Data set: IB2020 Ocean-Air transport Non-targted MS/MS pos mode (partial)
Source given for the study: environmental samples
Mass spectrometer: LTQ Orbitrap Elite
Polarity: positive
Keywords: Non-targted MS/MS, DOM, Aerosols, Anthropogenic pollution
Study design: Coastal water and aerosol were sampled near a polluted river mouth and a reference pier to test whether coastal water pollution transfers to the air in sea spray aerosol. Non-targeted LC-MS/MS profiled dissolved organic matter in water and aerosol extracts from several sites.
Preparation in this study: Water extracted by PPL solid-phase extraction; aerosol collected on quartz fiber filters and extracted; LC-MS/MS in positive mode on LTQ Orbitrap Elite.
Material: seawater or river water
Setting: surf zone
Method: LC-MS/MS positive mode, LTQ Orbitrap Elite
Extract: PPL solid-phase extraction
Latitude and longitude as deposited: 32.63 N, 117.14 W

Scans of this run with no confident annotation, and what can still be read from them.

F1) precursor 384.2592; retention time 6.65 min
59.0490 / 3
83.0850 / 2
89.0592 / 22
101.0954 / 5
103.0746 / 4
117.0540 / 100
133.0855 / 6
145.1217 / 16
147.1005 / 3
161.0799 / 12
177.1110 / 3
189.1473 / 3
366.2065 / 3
Candidate ion formulas, none certain: C17H38NO8+ (90% of fragment height). If C17H38NO8+: peaks explained: 161.0799 C7H13O4+, 145.1217 C8H17O2+, 133.0855 C6H13O3+, 117.0540 C5H9O3+, 101.0954 C6H13O+, 89.0592 C4H9O2+.

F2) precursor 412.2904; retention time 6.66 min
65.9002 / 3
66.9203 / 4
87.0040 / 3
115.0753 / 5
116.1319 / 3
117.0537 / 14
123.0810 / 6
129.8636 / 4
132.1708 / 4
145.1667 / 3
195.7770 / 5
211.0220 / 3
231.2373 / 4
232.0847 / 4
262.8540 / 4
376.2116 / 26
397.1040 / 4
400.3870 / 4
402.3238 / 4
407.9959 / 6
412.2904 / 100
Composition C19H42NO8+; not identified further. This scan alone may not settle the call.

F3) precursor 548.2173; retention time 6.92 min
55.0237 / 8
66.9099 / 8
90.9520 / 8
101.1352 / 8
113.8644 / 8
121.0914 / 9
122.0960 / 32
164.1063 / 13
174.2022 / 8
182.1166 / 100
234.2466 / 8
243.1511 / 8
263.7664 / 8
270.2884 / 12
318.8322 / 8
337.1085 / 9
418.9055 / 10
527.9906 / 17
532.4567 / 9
Low-mass fragments fit 164.1063 C10H14NO+, 122.0960 C8H12N+.

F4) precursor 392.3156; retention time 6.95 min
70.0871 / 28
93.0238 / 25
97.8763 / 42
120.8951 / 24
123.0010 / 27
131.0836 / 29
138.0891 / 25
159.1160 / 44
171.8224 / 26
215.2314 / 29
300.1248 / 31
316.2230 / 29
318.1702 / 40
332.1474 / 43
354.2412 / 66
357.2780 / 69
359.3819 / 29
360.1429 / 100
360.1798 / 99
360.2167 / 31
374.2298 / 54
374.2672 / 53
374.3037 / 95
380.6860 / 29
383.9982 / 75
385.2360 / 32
Composition C24H42NO3+; not identified further.

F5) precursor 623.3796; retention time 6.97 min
180.1013 / 2
373.2103 / 32 "C21H29N2O4+"
498.2939 / 100 "C28H40N3O5+"
623.3817 / 26 "precursor"
Best ion formula, uncertain: C35H51N4O6+.

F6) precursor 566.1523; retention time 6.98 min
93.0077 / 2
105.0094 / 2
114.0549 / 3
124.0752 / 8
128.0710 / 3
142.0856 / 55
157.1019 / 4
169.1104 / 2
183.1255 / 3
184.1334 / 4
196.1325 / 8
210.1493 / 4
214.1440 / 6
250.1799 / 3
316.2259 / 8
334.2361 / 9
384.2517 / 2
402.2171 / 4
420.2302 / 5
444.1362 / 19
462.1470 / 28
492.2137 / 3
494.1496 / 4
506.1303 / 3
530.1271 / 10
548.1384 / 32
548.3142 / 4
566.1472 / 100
Low-mass fragments fit 142.0856 C7H12NO2+, 124.0752 C7H10NO+, 114.0549 C5H8NO2+.

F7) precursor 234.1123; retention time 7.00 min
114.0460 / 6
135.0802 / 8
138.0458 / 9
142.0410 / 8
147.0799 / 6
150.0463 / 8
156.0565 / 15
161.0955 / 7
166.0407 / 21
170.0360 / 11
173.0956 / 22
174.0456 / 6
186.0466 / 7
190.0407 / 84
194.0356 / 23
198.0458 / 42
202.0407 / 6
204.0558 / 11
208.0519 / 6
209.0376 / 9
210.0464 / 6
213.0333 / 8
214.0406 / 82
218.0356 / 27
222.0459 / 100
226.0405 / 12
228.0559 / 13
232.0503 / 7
Best ion formula, uncertain: C13H16NO3+.

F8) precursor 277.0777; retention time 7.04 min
157.1007 / 1
165.0693 / 48 "C13H9+"
175.1118 / 1
189.0904 / 1
189.1275 / 2
199.0302 / 6 "C13H8Cl+ loss of C6H6"
199.1116 / 1
203.0705 / 1
203.1057 / 3
203.1416 / 1
213.1267 / 1
217.0848 / 4
217.1217 / 6
217.1576 / 1
231.1003 / 1
231.1365 / 3
241.1007 / 11 "C19H13+ loss of HCl"
242.1082 / 12 "C19H14+•"
245.0790 / 2
245.1150 / 4
245.1344 / 1
245.1523 / 1
249.0907 / 1
249.1468 / 1
259.0943 / 2
259.1313 / 3
259.1678 / 3
277.0751 / 100 "precursor"
[M+H-H2O]+ of C19H15ClO; best candidate, uncertain: (2-Chlorophenyl)diphenylmethanol, OC(c1ccccc1)(c1ccccc1)c1ccccc1Cl. Class: Triphenyl compounds.
Possible structures (probability): (2-Chlorophenyl)diphenylmethanol, OC(c1ccccc1)(c1ccccc1)c1ccccc1Cl as [M+H-H2O]+: 0.68; (4-chlorophenyl)-diphenylmethanol, OC(c1ccccc1)(c1ccccc1)c1ccc(Cl)cc1 as [M+H-H2O]+: 0.07; 9-(2-chlorophenyl)-9H-fluorene, Clc1ccccc1C1c2ccccc2-c2ccccc21 as [M+H]+: 0.07; something else: 0.18

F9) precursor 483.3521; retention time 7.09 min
57.0332 / 5 "C3H5O+"
59.0488 / 75 "C3H7O+"
63.0772 / 5
67.9594 / 5
97.1351 / 6
97.8927 / 5
99.0792 / 9 "C6H11O+"
115.0744 / 10 "C6H11O2+"
117.0904 / 100 "C6H13O2+"
149.9914 / 7
172.8278 / 6
175.1322 / 21 "C9H19O3+"
222.9965 / 5
228.8535 / 6
231.7766 / 5
297.9833 / 6
319.7089 / 5
332.9507 / 6
348.2135 / 6
348.3440 / 6
421.7290 / 10
465.2601 / 6
469.1122 / 6
Likely PPG (8), CC(O)COC(C)COC(C)COC(C)COC(C)COC(C)COC(C)COC(C)CO or a close isomer (C24H50O9, [M+H]+). Class: Organooxygen compounds. This scan alone may not settle the call.
Possible structures for C24H50O9 [M+H]+ (probability): PPG (8), CC(O)COC(C)COC(C)COC(C)COC(C)COC(C)COC(C)COC(C)CO: 0.42; something else: 0.58

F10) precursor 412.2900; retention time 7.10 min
59.0495 / 3
73.0642 / 31 "C4H9O+"
98.1051 / 2
117.0548 / 6 "C5H9O3+"
127.1195 / 2
131.0696 / 100 "C6H11O3+"
145.0853 / 38 "C7H13O3+"
176.0925 / 4
177.1283 / 3
178.1223 / 2
201.8629 / 2
209.1278 / 10
234.9923 / 2
352.1182 / 2
366.1688 / 2
366.2125 / 3
379.9055 / 2
394.2407 / 4
407.9969 / 4
412.2906 / 55 "precursor"
Ion C19H42NO8+, likely [M+NH4]+ of C19H38O8; structure open. This scan alone may not settle the call.

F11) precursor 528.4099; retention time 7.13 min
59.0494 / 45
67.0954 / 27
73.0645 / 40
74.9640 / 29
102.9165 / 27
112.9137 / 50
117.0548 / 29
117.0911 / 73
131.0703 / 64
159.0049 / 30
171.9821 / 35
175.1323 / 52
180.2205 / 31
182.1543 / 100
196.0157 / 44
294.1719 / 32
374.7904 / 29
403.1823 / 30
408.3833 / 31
Composition C26H58NO9+; not identified further. This scan alone may not settle the call.

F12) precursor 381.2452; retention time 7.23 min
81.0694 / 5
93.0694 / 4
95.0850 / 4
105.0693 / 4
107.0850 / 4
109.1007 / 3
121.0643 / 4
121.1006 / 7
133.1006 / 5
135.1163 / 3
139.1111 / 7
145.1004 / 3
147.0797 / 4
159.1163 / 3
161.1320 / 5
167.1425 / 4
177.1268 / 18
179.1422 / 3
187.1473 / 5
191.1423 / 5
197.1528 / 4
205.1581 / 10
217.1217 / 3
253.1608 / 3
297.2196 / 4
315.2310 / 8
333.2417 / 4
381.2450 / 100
Losses from the precursor: CH4S to 333.2417. Candidate ion formulas, none certain: C22H37O3S+ (100% of fragment height). If C22H37O3S+: fragments: 333.2417 C21H33O3+, 315.2310 C21H31O2+, 297.2196 C21H29O+, 253.1608 C15H25OS+, 217.1217 C14H17O2+, 205.1581 C14H21O+, 197.1528 C12H21O2+, 191.1423 C13H19O+, 187.1473 C14H19+, 179.1422 C12H19O+, 177.1268 C12H17O+, 167.1425 C11H19O+, 161.1320 C12H17+, 159.1163 C12H15+, 147.0797 C10H11O+, 145.1004 C11H13+, 139.1111 C9H15O+, 135.1163 C10H15+, 133.1006 C10H13+, 121.1006 C9H13+, 121.0643 C8H9O+, 109.1007 C8H13+, 107.0850 C8H11+, 105.0693 C8H9+, 95.0850 C7H11+, 93.0694 C7H9+, 81.0694 C6H9+.

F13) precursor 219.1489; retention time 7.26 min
83.0851 / 1 "C6H11+"
94.0645 / 16 "C6H8N+"
100.1115 / 2 "C6H14N+"
137.0704 / 17 "C7H9N2O+ loss of C6H10"
138.0740 / 1
159.1163 / 1 "C12H15+ loss of CH4N2O"
219.1485 / 100 "precursor"
[M+H]+ of C13H18N2O, probably 1-cyclohexyl-3-phenylurea, O=C(Nc1ccccc1)NC1CCCCC1. Class: Benzene and substituted derivatives.
Possible structures for C13H18N2O [M+H]+ (probability): 1-cyclohexyl-3-phenylurea, O=C(Nc1ccccc1)NC1CCCCC1: 0.76; something else: 0.24

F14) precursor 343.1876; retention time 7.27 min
55.0545 / 10 "C4H7+"
57.0701 / 25 "C4H9+"
83.0850 / 33 "C6H11+"
89.0592 / 13 "C4H9O2+"
98.0594 / 12
98.9836 / 50 "H4O4P+"
101.0955 / 40 "C6H13O+"
124.9993 / 26 "C2H6O4P+"
143.0099 / 100 "C2H8O5P+"
185.0954 / 56 "C13H13O+"
187.0363 / 13 "C4H12O6P+"
199.0724 / 30 "C6H16O5P+"
202.1228 / 14
240.2677 / 57
243.0985 / 57 "C8H20O6P+"
244.1020 / 11
255.1698 / 9
273.1639 / 11
283.1338 / 9
283.1676 / 6
284.1301 / 6
291.1737 / 13
300.2885 / 11
311.1297 / 7
325.1791 / 6
325.2110 / 43
326.1763 / 6
326.2126 / 25
Tentatively bis(2-butoxyethyl) 2-hydroxyethyl phosphate, CCCCOCCOP(=O)(OCCO)OCCOCCCC or a related isomer (C14H31O7P, [M+H]+). Class: Organic phosphoric acids and derivatives.
Possible structures for C14H31O7P [M+H]+ (probability): bis(2-butoxyethyl) 2-hydroxyethyl phosphate, CCCCOCCOP(=O)(OCCO)OCCOCCCC: 0.39; CCCCOCCOCCOP(=O)(O)OCCOCCCC (in silico): 0.04; something else: 0.57

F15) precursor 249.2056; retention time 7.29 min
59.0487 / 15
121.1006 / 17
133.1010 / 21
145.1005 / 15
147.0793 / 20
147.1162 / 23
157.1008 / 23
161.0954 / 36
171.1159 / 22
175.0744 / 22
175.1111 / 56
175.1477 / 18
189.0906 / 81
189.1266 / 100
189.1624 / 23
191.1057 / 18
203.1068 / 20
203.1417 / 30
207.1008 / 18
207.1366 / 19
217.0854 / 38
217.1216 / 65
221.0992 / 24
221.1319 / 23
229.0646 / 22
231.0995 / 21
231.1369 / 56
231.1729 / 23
Best ion formula, uncertain: C13H29O4+. The call may need more than this one scan.

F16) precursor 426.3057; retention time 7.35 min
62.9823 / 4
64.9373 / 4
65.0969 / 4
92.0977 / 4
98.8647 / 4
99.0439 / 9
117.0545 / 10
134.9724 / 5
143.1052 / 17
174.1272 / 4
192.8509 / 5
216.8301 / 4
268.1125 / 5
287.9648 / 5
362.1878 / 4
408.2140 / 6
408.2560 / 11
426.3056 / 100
Composition C20H44NO8+; not identified further. This scan alone may not settle the call.

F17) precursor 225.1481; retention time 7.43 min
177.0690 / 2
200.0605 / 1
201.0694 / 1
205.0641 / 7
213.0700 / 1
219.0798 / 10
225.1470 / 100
Composition C13H21O3+; not identified further. This scan alone may not settle the call.

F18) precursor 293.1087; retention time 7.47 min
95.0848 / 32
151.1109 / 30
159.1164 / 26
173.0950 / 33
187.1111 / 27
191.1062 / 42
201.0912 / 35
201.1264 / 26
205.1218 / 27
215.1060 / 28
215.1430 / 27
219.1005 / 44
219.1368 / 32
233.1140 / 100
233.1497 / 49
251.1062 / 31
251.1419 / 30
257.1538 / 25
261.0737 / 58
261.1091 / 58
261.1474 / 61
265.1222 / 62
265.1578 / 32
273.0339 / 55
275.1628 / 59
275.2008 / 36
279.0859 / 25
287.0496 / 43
Low-mass fragments fit 95.0848 C7H11+.

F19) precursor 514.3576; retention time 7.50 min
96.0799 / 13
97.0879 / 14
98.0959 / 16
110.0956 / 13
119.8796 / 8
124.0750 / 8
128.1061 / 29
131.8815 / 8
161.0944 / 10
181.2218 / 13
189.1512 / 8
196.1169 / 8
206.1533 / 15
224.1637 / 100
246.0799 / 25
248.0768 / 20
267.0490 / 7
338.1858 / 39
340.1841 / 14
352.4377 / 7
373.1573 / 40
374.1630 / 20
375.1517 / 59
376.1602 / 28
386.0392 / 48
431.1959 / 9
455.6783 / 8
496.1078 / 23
Composition C24H52NO10+; not identified further. This scan alone may not settle the call.
